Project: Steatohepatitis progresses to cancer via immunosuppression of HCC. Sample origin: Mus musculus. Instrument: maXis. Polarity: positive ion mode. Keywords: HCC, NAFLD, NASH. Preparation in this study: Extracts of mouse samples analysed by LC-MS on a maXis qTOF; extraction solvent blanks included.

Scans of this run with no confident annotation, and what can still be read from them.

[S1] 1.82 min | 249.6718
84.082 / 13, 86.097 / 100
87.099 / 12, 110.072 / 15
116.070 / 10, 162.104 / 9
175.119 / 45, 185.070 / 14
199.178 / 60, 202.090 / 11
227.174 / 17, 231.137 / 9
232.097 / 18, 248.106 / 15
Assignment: No annotation.

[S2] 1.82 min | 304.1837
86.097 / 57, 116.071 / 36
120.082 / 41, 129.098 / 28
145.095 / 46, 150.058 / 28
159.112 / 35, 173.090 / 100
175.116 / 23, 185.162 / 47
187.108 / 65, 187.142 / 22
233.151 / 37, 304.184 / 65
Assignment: Likely formula C13H25N3O5 ([M+H]+, ion C13H26N3O5+).

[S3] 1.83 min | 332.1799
86.097 / 51 "C5H12N+", 132.101 / 25 "C6H14NO2+"
173.091 / 47 "C7H13N2O3+ loss of C7H13NO3", 175.084 / 22
187.106 / 27 "C8H15N2O3+ loss of C6H11NO3", 201.086 / 78 "C8H13N2O4+ loss of C6H13NO2"
203.102 / 33 "C8H15N2O4+ loss of C6H11NO2", 211.142 / 19 "C11H19N2O2+ loss of C3H7NO4"
215.102 / 28 "C9H15N2O4+ loss of C5H11NO2", 217.116 / 80 "C9H17N2O4+ loss of C5H9NO2"
221.091 / 45 "C11H13N2O3+ loss of C3H13NO3", 243.134 / 18 "C11H19N2O4+ loss of C3H7NO2"
330.201 / 100, 332.181 / 38 "C14H26N3O6+ precursor"
Assignment: Likely formula C14H25N3O6 ([M+H]+, ion C14H26N3O6+).
Candidates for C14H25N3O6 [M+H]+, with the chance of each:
Glu-Ala-Leu, CC(C)CC(NC(=O)C(C)NC(=O)C(N)CCC(=O)O)C(=O)O (7%)
Glu-Ala-Ile, CCC(C)C(NC(=O)C(C)NC(=O)C(N)CCC(=O)O)C(=O)O (4%)
other (89%)

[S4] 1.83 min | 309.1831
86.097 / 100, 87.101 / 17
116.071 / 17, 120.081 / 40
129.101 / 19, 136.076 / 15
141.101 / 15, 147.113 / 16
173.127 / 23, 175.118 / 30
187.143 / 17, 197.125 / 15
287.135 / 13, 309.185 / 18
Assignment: Small ions: 136.076 C8H10NO+, 116.071 C5H10NO2+, 86.097 C5H12N+.

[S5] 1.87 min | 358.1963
84.045 / 33 "C4H6NO+", 84.081 / 38 "C5H10N+"
86.098 / 100, 116.071 / 77 "C5H10NO2+"
132.100 / 98 "C6H14NO2+", 181.095 / 100 "C9H13N2O2+ loss of C7H15NO4"
187.105 / 55, 200.131 / 36
209.091 / 68 "C10H13N2O3+ loss of C6H15NO3", 229.153 / 47 "C11H21N2O3+ loss of C5H7NO3"
244.162 / 32, 340.186 / 42 "C16H26N3O5+ loss of H2O"
341.191 / 46, 358.198 / 62 "C16H28N3O6+ precursor"
Assignment: Best ion formula, uncertain: C16H28N3O6+. A better scan would help confirm this.
Candidates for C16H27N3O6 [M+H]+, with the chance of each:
Pro-Glu-Ile, CCC(C)C(NC(=O)C(CCC(=O)O)NC(=O)C1CCCN1)C(=O)O (11%)
other (89%)

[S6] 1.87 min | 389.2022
86.097 / 74 "C5H12N+", 132.102 / 30 "C6H14NO2+"
173.091 / 31 "C7H13N2O3+", 187.105 / 30
189.123 / 27 "C8H17N2O3+", 201.086 / 100 "C8H13N2O4+ loss of C8H16N2O3"
230.135 / 61, 258.106 / 28 "C10H16N3O5+ loss of C6H13NO2"
307.163 / 35, 355.184 / 52
372.196 / 34, 387.225 / 63
387.296 / 60, 389.199 / 59 "C16H29N4O7+ precursor"
Assignment: Best ion formula, uncertain: C16H29N4O7+.

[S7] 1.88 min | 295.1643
84.044 / 8 "C4H6NO+", 86.097 / 52 "C5H12N+"
116.069 / 7 "C5H10NO2+ loss of C10H13NO2", 119.047 / 8
120.080 / 37 "C8H10N+ loss of C7H13NO4", 129.102 / 14 "C6H13N2O+ loss of C9H10O3"
136.074 / 100 "C8H10NO+ loss of C7H13NO3", 137.079 / 13
166.085 / 21 "C9H12NO2+ loss of C6H11NO2", 175.117 / 13
182.082 / 10 "C9H12NO3+ loss of C6H11NO", 187.146 / 7 "C14H19+ loss of CH4N2O4"
208.059 / 41 "C10H10NO4+ loss of C5H13N", 295.161 / 44 "C15H23N2O4+ precursor"
Assignment: [M+H]+ of C15H22N2O4; a weak lead is H-Tyr-Ile-OH, CCC(C)C(NC(=O)C(N)Cc1ccc(O)cc1)C(=O)O or something close to it.
Candidates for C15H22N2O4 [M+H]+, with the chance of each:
H-Tyr-Ile-OH, CCC(C)C(NC(=O)C(N)Cc1ccc(O)cc1)C(=O)O (19%)
H-Tyr-Leu-OH, CC(C)CC(NC(=O)C(N)Cc1ccc(O)cc1)C(=O)O (9%)
other (72%)

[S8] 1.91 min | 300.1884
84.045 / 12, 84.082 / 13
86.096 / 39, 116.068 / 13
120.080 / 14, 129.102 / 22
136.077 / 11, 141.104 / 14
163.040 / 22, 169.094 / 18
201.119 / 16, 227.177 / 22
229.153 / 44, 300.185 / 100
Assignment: Small ions: 86.096 C5H12N+.

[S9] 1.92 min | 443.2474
86.097 / 9 "C5H12N+", 116.070 / 16 "C5H10NO2+"
153.136 / 7, 155.080 / 7 "C7H11N2O2+"
181.133 / 10 "C10H17N2O+", 199.141 / 10
201.121 / 10 "C9H17N2O3+", 215.136 / 13 "C10H19N2O3+"
227.102 / 25 "C10H15N2O4+", 229.116 / 7 "C10H17N2O4+"
229.155 / 10 "C11H21N2O3+", 328.183 / 18 "C15H26N3O5+ loss of C5H9NO2"
441.235 / 12, 443.247 / 100 "C20H35N4O7+ precursor"
Assignment: Best ion formula, uncertain: C20H35N4O7+.

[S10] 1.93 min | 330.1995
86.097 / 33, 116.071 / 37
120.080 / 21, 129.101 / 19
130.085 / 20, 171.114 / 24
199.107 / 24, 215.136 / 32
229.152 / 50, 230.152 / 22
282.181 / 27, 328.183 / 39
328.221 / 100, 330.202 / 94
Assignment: Best ion formula, uncertain: C15H28N3O5+. A better scan would help confirm this.

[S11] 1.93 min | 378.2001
86.097 / 7 "C5H12N+", 116.069 / 29 "C5H10NO2+"
120.080 / 5 "C8H10N+", 136.075 / 56 "C8H10NO+"
147.044 / 4 "C9H7O2+", 217.131 / 5
235.143 / 4 "C13H19N2O2+ loss of C6H9NO3", 246.111 / 6 "C14H16NO3+ loss of C5H12N2O2"
263.137 / 58 "C14H19N2O3+ loss of C5H9NO2", 264.139 / 12
279.132 / 34 "C14H19N2O4+ loss of C5H9NO", 361.173 / 5 "C19H25N2O5+ loss of NH3"
376.192 / 5, 378.199 / 100 "C19H28N3O5+ precursor"
Assignment: [M+H]+ of C19H27N3O5; a weak lead is Val-Tyr-Pro, CC(C)C(N)C(=O)NC(Cc1ccc(O)cc1)C(=O)N1CCCC1C(=O)O or something close to it. Class: Carboxylic acids and derivatives.
Candidates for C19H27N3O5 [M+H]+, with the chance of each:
Val-Tyr-Pro, CC(C)C(N)C(=O)NC(Cc1ccc(O)cc1)C(=O)N1CCCC1C(=O)O (13%)
NCCCCC(=O)NC(Cc1ccc(O)cc1)C(=O)N1CCCC1C(=O)O (in silico) (11%)
Tyr-Val-Pro, CC(C)C(NC(=O)C(N)Cc1ccc(O)cc1)C(=O)N1CCCC1C(=O)O (7%)
other (69%)

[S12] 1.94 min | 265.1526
86.096 / 12 "C5H12N+ loss of C9H9NO3", 104.054 / 5
116.072 / 7, 118.084 / 4 "C5H12NO2+ loss of C9H9NO"
120.080 / 100 "C8H10N+ loss of C6H11NO3", 121.083 / 7
136.074 / 5 "C8H10NO+ loss of C6H11NO2", 166.050 / 4 "C8H8NO3+ loss of C6H13N"
175.116 / 8, 212.130 / 4
219.147 / 9 "C13H19N2O+ loss of CH2O2", 233.166 / 5
263.142 / 5, 265.152 / 59 "C14H21N2O3+ precursor"
Assignment: [M+H]+ of C14H20N2O3; probably Phenylalanylvaline, CC(C)C(NC(=O)C(N)Cc1ccccc1)C(=O)O or a near isomer. Class: Carboxylic acids and derivatives.
Candidates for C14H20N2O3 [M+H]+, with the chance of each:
Phenylalanylvaline, CC(C)C(NC(=O)C(N)Cc1ccccc1)C(=O)O (88%)
other (12%)

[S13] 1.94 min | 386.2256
86.097 / 4 "C5H12N+", 110.071 / 7 "C5H8N3+"
129.101 / 5 "C6H13N2O+", 136.074 / 5
156.075 / 9, 173.089 / 4
217.115 / 14, 219.133 / 3 "C9H19N2O4+ loss of C9H13NO2"
270.180 / 4 "C13H24N3O3+ loss of C5H8O3", 272.161 / 4
340.220 / 16 "C17H30N3O4+ loss of CH2O2", 342.236 / 4 "C17H32N3O4+ loss of CO2"
384.202 / 4, 386.225 / 100 "C18H32N3O6+ precursor"
Assignment: Best ion formula, uncertain: C18H32N3O6+. A better scan would help confirm this.

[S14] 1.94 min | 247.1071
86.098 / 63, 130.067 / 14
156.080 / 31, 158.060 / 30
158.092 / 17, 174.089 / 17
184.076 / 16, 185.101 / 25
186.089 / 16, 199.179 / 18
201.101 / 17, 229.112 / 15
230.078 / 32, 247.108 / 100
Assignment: Likely formula C13H14N2O3 ([M+H]+, ion C13H15N2O3+).

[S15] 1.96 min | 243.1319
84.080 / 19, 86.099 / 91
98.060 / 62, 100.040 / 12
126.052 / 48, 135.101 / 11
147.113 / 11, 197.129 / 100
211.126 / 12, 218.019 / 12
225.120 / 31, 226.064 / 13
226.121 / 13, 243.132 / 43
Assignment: Best ion formula, uncertain: C11H19N2O4+. A better scan would help confirm this.

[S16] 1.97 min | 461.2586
86.097 / 25 "C5H12N+", 136.076 / 8 "C8H10NO+"
148.060 / 16 "C5H10NO4+", 173.128 / 32 "C8H17N2O2+"
187.106 / 16 "C8H15N2O3+", 187.145 / 18
197.124 / 14 "C5H17N4O4+", 201.123 / 9 "C9H17N2O3+"
215.136 / 17, 229.151 / 18
247.127 / 53 "C10H19N2O5+", 296.197 / 16
459.239 / 14, 461.260 / 100 "C20H37N4O8+ precursor"
Assignment: Likely formula C20H36N4O8 ([M+H]+, ion C20H37N4O8+).

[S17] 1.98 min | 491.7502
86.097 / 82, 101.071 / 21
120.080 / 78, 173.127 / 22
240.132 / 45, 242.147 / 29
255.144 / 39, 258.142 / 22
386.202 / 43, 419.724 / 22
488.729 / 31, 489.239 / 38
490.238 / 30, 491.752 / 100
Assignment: Small ions: 120.080 C8H10N+, 101.071 C4H9N2O+, 86.097 C5H12N+.

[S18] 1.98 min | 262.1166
84.082 / 10, 86.096 / 10 "C5H12N+ loss of C8H4N2O3"
116.071 / 17 "C5H10NO2+ loss of C8H6N2O", 120.080 / 100 "C8H10N+ loss of C5H6N2O3"
130.065 / 8 "C9H8N+ loss of C4H8N2O3", 132.079 / 8 "C9H10N+ loss of C4H6N2O3"
146.060 / 13 "C9H8NO+ loss of C4H8N2O2", 147.111 / 10
166.048 / 8 "C8H8NO3+ loss of C5H8N2", 170.059 / 9 "C11H8NO+ loss of C2H8N2O2"
188.069 / 40 "C11H10NO2+ loss of C2H6N2O", 205.098 / 14 "C11H13N2O2+ loss of C2H3NO"
216.116 / 11, 262.120 / 25 "C13H16N3O3+ precursor"
Assignment: [M+H]+ of C13H15N3O3; a weak lead is Glycyl-tryptophan, NCC(=O)NC(Cc1c[nH]c2ccccc12)C(=O)O or something close to it. Class: Carboxylic acids and derivatives.
Candidates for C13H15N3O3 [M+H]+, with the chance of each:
Glycyl-tryptophan, NCC(=O)NC(Cc1c[nH]c2ccccc12)C(=O)O (66%)
other (34%)

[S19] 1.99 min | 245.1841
86.097 / 88 "C5H12N+ loss of C7H13NO3", 87.100 / 6
114.090 / 2, 120.081 / 3
129.100 / 2, 130.087 / 2
132.101 / 4 "C6H14NO2+ loss of C6H11NO", 199.177 / 6
201.119 / 2, 222.101 / 2
226.115 / 2, 227.171 / 4
228.156 / 2, 245.184 / 100 "C12H25N2O3+ precursor"
Assignment: Likely formula C12H24N2O3 ([M+H]+, ion C12H25N2O3+). Class: Carboxylic acids and derivatives. A better scan would help confirm this.
Candidates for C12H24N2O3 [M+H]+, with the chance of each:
2-(6-aminohexanoylamino)-4-methylpentanoic acid, CC(C)CC(NC(=O)CCCCCN)C(=O)O (6%)
2-(6-aminohexanoylamino)-3-methylpentanoic acid, CCC(C)C(NC(=O)CCCCCN)C(=O)O (4%)
other (90%)

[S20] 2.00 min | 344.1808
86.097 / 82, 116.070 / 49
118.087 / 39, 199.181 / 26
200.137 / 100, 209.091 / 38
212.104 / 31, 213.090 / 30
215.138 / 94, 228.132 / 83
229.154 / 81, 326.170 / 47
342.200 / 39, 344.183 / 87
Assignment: Losses from the precursor: H2O to 326.170, C5H7NO3 to 215.138. Formula candidates: C15H26N3O6+ 0.65. Top candidate: [M+H]+ of C15H25N3O6. Under C15H26N3O6+: assigned ions: 326.170 C15H24N3O5+, 229.154 C11H21N2O3+, 228.132 C10H18N3O3+, 215.138 C10H19N2O3+, 213.090 C14H13O2+, 212.104 C14H14NO+, 209.091 C10H13N2O3+, 200.137 C9H18N3O2+, 199.181 C11H23N2O+, 118.087 C5H12NO2+, 116.070 C5H10NO2+, 86.097 C5H12N+.

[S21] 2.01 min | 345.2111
86.097 / 81 "C5H12N+", 116.070 / 39 "C5H10NO2+"
118.085 / 31 "C5H12NO2+", 141.101 / 28 "C7H13N2O+"
186.125 / 27, 200.139 / 65
203.078 / 32, 209.090 / 45
214.119 / 47, 215.136 / 100 "C10H19N2O3+ loss of C5H10N2O2"
228.132 / 92 "C10H18N3O3+ loss of C5H11NO2", 229.152 / 29 "C11H21N2O3+ loss of C4H8N2O2"
343.196 / 36, 345.212 / 75 "C15H29N4O5+ precursor"
Assignment: Likely formula C15H28N4O5 ([M+H]+, ion C15H29N4O5+).

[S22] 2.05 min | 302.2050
86.098 / 94, 116.071 / 19 "C5H10NO2+ loss of C9H18N2O2"
120.080 / 14 "C8H10N+ loss of C6H18N2O4", 129.100 / 15 "C6H13N2O+ loss of C8H15NO3"
130.087 / 14 "C6H12NO2+ loss of C8H16N2O2", 132.102 / 10 "C6H14NO2+ loss of C8H14N2O2"
157.133 / 100 "C8H17N2O+ loss of C6H11NO3", 161.084 / 10
173.092 / 13 "C7H13N2O3+ loss of C7H15NO", 185.128 / 68 "C9H17N2O2+ loss of C5H11NO2"
186.129 / 22, 192.066 / 10
201.123 / 22 "C9H17N2O3+ loss of C5H11NO", 302.204 / 17 "C14H28N3O4+ precursor"
Assignment: Likely formula C14H27N3O4 ([M+H]+, ion C14H28N3O4+).
Candidates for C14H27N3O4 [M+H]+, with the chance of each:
Ala-Ile-Val, CCC(C)C(NC(=O)C(C)N)C(=O)NC(C(=O)O)C(C)C (6%)
Ala-Leu-Val, CC(C)CC(NC(=O)C(C)N)C(=O)NC(C(=O)O)C(C)C (4%)
other (90%)

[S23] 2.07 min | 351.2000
86.096 / 9 "C5H12N+", 116.068 / 4
120.080 / 4 "C8H10N+", 123.055 / 43 "C6H7N2O+"
129.101 / 6 "C6H13N2O+", 173.127 / 16 "C8H17N2O2+ loss of C9H10N2O2"
201.120 / 10, 202.124 / 5
220.108 / 5, 229.154 / 31 "C11H21N2O3+ loss of C6H6N2O"
326.171 / 3, 349.157 / 4
349.191 / 3, 351.199 / 100 "C17H27N4O4+ precursor"
Assignment: Best ion formula, uncertain: C17H27N4O4+.

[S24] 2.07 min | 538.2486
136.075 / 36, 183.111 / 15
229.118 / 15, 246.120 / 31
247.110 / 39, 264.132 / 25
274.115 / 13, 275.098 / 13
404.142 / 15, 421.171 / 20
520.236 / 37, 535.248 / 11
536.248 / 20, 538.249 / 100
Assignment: Losses from the precursor: H2O to 520.236.

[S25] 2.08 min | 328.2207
86.096 / 35 "C5H12N+", 114.091 / 18 "C6H12NO+"
116.070 / 65 "C5H10NO2+", 120.079 / 54 "C8H10N+"
173.122 / 16, 183.148 / 31 "C10H19N2O+ loss of C6H11NO3"
185.161 / 17, 196.132 / 25 "C11H18NO2+ loss of C5H12N2O2"
211.140 / 28, 213.159 / 81 "C11H21N2O2+ loss of C5H9NO2"
215.137 / 27 "C10H19N2O3+ loss of C6H11NO", 326.171 / 16
326.204 / 41, 328.221 / 100 "C16H30N3O4+ precursor"
Assignment: [M+H]+ of C16H29N3O4; a weak lead is Ile-Val-Pro, CCC(C)C(N)C(=O)NC(C(=O)N1CCCC1C(=O)O)C(C)C or something close to it.
Candidates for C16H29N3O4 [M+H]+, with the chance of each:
Leu-Val-Pro, CC(C)CC(N)C(=O)NC(C(=O)N1CCCC1C(=O)O)C(C)C (6%)
Ile-Val-Pro, CCC(C)C(N)C(=O)NC(C(=O)N1CCCC1C(=O)O)C(C)C (6%)
other (88%)

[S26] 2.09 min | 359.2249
86.097 / 100 "C5H12N+", 116.072 / 86
129.102 / 49 "C6H13N2O+", 132.102 / 51 "C6H14NO2+"
143.117 / 49 "C7H15N2O+", 183.112 / 60 "C9H15N2O2+ loss of C7H16N2O3"
197.127 / 66 "C10H17N2O2+ loss of C6H14N2O3", 201.120 / 61
214.151 / 55, 229.117 / 49 "C10H17N2O4+ loss of C6H14N2O"
341.215 / 60 "C16H29N4O4+ loss of H2O", 342.201 / 82 "C16H28N3O5+ loss of NH3"
357.201 / 45, 359.225 / 74 "C16H31N4O5+ precursor"
Assignment: Likely formula C16H30N4O5 ([M+H]+, ion C16H31N4O5+). A better scan would help confirm this.

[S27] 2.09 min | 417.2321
86.097 / 76 "C5H12N+", 116.070 / 29 "C5H10NO2+"
129.101 / 28 "C6H13N2O+", 186.087 / 72 "C7H12N3O3+"
201.123 / 34 "C9H17N2O3+", 203.137 / 29 "C9H19N2O3+"
215.137 / 41 "C10H19N2O3+", 219.135 / 29
229.121 / 29 "C15H17O2+ loss of C3H16N4O5", 243.135 / 40
285.150 / 28, 300.183 / 24
415.227 / 68, 417.231 / 100 "C18H33N4O7+ precursor"
Assignment: Likely formula C18H32N4O7 ([M+H]+, ion C18H33N4O7+). A better scan would help confirm this.

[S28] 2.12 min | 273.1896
84.080 / 13 "C5H10N+ loss of C7H15N3O3", 86.098 / 41
87.102 / 10, 110.071 / 8 "C5H8N3+ loss of C7H17NO3"
116.072 / 14, 120.079 / 8
128.105 / 7 "C7H14NO+ loss of C5H11N3O2", 129.101 / 12 "C6H13N2O+ loss of C6H12N2O2"
160.107 / 28 "C6H14N3O2+ loss of C6H11NO", 168.135 / 23
214.143 / 26 "C11H20NO3+ loss of CH5N3", 215.148 / 15 "C9H19N4O2+ loss of C3H6O"
243.061 / 8, 273.191 / 100 "C12H25N4O3+ precursor"
Assignment: Likely formula C12H24N4O3 ([M+H]+, ion C12H25N4O3+). Class: Carboxylic acids and derivatives. A better scan would help confirm this.
Candidates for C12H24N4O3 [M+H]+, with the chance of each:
CCC(C)C(NC(=O)CCCCNC(=N)N)C(=O)O (in silico) (10%)
CC(C)CC(NC(=O)CCCCNC(=N)N)C(=O)O (in silico) (6%)
other (84%)

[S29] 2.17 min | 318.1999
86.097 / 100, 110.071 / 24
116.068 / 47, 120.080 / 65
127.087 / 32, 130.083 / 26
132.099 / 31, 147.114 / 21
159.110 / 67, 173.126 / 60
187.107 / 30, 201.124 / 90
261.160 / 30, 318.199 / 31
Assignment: The ion is C14H28N3O5+. A better scan would help confirm this.
